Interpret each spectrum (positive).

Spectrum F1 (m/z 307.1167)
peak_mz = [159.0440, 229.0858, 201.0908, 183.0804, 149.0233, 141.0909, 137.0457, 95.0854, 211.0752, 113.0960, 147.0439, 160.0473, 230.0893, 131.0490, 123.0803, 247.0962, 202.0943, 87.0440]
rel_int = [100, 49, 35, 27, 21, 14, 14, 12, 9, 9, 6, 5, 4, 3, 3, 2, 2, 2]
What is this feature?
Assigned ions: 229.0858 C14H13O3+, 201.0908 C13H13O2+, 159.0440 C10H7O2+. C16H19O6+; most likely C16H18O6 as [M+H]+. No structure assigned. Confidence 0.78. Eluted at 148 s.

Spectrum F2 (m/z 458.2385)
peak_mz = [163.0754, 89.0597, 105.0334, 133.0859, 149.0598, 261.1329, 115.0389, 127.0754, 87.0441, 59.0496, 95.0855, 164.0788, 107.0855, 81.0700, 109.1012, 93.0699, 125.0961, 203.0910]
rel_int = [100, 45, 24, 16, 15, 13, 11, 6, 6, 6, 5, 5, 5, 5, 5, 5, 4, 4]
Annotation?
Fragment formulas: 163.0754 C10H11O2+, 89.0597 C4H9O2+. C22H36NO9+; most likely C22H32O9 as [M+NH4]+. No structure assigned. Confidence 0.75. Eluted at 215 s.

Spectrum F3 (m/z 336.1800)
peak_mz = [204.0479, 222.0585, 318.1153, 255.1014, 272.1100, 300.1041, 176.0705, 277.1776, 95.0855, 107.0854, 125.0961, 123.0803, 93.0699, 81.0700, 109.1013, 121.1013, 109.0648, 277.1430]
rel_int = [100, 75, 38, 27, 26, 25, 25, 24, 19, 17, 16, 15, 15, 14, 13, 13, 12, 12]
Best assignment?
The ion is C18H26NO5+. A better scan would help confirm this. Eluted at 173 s.

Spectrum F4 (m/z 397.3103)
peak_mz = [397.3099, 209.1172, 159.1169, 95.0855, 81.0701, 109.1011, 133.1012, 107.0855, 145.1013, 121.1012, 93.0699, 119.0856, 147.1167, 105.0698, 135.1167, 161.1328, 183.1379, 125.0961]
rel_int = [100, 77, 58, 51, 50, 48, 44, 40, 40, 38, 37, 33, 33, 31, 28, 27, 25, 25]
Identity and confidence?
Fragment formulas: 159.1169 C12H15+, 95.0855 C7H11+. The ion is C27H41O2+. Class: Steroids and steroid derivatives. Confidence 1.00. Eluted at 212 s.
Candidates, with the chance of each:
0.22 3beta,7alpha-Dihydroxy-5-cholestenoate, CC(CCCC(C)C1CCC2C3C(O)C=C4CC(O)CCC4(C)C3CCC12C)C(=O)O as [M+H-2H2O]+
0.04 CC(CCCC(C)C1CCC2C3C=CC4=CC(O)CCC4(C)C3CCC12C)C(=O)O as [M+H-H2O]+
0.04 3beta,4beta-dihydroxycholest-5-en-26-oate, CC(CCCC(C)C1CCC2C3CC=C4C(O)C(O)CCC4(C)C3CCC12C)C(=O)O as [M+H-2H2O]+
0.70 not listed

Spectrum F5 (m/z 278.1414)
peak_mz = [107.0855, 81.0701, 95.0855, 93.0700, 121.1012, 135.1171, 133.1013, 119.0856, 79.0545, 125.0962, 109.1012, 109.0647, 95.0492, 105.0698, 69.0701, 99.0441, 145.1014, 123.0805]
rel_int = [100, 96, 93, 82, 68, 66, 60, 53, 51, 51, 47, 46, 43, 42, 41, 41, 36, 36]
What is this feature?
Formula candidates: C12H24NO4S+ (score 0.85, explains 100%). Top candidate: [M+H]+ of C12H23NO4S. Assuming C12H24NO4S+: main product ions: 107.0855 C8H11+, 95.0855 C7H11+, 81.0701 C6H9+. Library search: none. Eluted at 190 s.

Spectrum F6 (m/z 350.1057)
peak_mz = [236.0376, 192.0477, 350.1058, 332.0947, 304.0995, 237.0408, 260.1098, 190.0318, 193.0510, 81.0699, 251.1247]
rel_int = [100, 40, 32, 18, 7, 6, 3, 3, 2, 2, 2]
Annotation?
Losses from the precursor: H2O to 332.0947. Fragment formulas: 332.0947 C17H18NO4S+, 236.0376 C11H10NO3S+, 192.0477 C10H10NOS+. C17H20NO5S+; most likely C17H19NO5S as [M+H]+. No structure assigned. Confidence 0.70. Eluted at 174 s.

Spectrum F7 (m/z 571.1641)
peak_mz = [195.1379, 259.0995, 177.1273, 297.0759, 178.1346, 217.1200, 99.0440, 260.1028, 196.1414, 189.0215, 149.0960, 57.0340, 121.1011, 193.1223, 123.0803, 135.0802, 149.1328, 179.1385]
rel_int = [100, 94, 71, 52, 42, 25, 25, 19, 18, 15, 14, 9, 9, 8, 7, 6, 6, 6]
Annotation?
Low-mass fragments fit 121.1011 C9H13+, 99.0440 C5H7O2+, 57.0340 C3H5O+. No confident formula. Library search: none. Eluted at 139 s.

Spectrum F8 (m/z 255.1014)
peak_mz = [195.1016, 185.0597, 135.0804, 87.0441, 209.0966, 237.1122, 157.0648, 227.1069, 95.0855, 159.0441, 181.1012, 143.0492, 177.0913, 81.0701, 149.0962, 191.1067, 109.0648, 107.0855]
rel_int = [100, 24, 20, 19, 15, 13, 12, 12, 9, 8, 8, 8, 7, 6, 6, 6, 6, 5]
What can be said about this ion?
Losses from the precursor: CO to 227.1069, CH2O2 to 209.0966. The ion is C16H15O3+. Eluted at 173 s.

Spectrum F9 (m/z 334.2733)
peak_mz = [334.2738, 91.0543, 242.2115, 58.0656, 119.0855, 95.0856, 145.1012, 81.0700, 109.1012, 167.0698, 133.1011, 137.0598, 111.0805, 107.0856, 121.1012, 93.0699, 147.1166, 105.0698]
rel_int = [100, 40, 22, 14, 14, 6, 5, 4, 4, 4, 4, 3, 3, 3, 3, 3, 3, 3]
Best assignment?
Assigned ions: 242.2115 C14H28NO2+, 91.0543 C7H7+, 58.0656 C3H8N+. C21H36NO2+; most likely C21H36NO2 as [M]+. No structure assigned. Confidence 0.87. Eluted at 185 s.
Candidates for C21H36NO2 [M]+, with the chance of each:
0.22 C[N+](C)(CCCCCCCCCCCC(=O)O)Cc1ccccc1 (in silico)
0.78 not listed

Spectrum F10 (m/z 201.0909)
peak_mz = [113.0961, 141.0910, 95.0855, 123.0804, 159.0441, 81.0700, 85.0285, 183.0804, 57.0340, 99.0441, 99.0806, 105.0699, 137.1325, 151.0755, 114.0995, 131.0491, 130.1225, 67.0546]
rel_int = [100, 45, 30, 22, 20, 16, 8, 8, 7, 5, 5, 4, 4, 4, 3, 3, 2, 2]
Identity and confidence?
Losses from the precursor: C3H6 to 159.0441. Main product ions: 183.0804 C13H11O+, 159.0441 C10H7O2+, 99.0441 C5H7O2+, 85.0285 C4H5O2+, 81.0700 C6H9+, 57.0340 C3H5O+. Best ion formula, uncertain: C13H13O2+. Eluted at 154 s.

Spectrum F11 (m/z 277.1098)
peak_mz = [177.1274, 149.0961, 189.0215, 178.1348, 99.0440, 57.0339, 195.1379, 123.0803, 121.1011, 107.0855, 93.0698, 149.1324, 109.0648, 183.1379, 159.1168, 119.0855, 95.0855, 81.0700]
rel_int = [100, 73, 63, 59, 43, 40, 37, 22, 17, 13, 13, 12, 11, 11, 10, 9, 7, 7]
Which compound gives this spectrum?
Best ion formula, uncertain: C12H21O5S+. Another ion of the same compound would help confirm this. Confidence 0.80. Eluted at 141 s.

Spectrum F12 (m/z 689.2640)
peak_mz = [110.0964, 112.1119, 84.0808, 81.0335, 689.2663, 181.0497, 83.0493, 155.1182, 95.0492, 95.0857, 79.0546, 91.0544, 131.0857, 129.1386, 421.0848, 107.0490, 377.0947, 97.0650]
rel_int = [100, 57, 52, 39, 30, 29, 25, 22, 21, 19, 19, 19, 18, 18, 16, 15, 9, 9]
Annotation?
Low-mass fragments fit 112.1119 C7H14N+, 110.0964 C7H12N+, 84.0808 C5H10N+. No confident formula. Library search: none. Eluted at 150 s.

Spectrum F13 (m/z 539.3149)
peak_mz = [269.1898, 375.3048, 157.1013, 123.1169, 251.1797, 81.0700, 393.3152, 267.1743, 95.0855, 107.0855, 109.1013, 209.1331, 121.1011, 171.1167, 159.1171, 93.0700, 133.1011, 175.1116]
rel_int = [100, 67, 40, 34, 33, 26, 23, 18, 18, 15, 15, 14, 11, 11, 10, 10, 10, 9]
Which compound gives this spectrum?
Formula candidates: C36H43O4+ (score 0.61, explains 100%). Assuming C36H43O4+: peaks explained: 375.3048 C28H39+, 269.1898 C19H25O+, 157.1013 C12H13+, 123.1169 C9H15+. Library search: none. Eluted at 200 s.

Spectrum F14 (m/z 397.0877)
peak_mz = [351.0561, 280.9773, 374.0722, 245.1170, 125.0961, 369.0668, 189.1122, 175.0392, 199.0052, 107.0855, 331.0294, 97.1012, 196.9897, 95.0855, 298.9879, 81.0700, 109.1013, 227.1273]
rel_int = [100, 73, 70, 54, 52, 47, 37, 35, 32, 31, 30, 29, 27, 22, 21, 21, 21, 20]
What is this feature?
Low-mass fragments fit 125.0961 C8H13O+, 107.0855 C8H11+, 97.1012 C7H13+. No confident formula. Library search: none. Eluted at 190 s.

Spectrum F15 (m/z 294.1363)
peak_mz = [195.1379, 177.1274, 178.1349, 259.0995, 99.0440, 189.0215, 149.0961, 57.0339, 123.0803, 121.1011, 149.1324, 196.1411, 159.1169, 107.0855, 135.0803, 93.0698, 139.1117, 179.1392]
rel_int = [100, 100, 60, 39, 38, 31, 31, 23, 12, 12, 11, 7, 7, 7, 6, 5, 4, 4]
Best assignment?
Losses from the precursor: H2O + NH3 to 259.0995. Low-mass fragments fit 149.0961 C10H13O+, 121.1011 C9H13+, 57.0339 C3H5O+. No confident formula. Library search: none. Eluted at 139 s.

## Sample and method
Source given for the study: environmental samples
MS platform: Q Exactive
Preparation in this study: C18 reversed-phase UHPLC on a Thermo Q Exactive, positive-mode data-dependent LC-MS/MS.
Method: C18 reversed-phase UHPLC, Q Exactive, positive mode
Study: EMP 500 Metabolomics
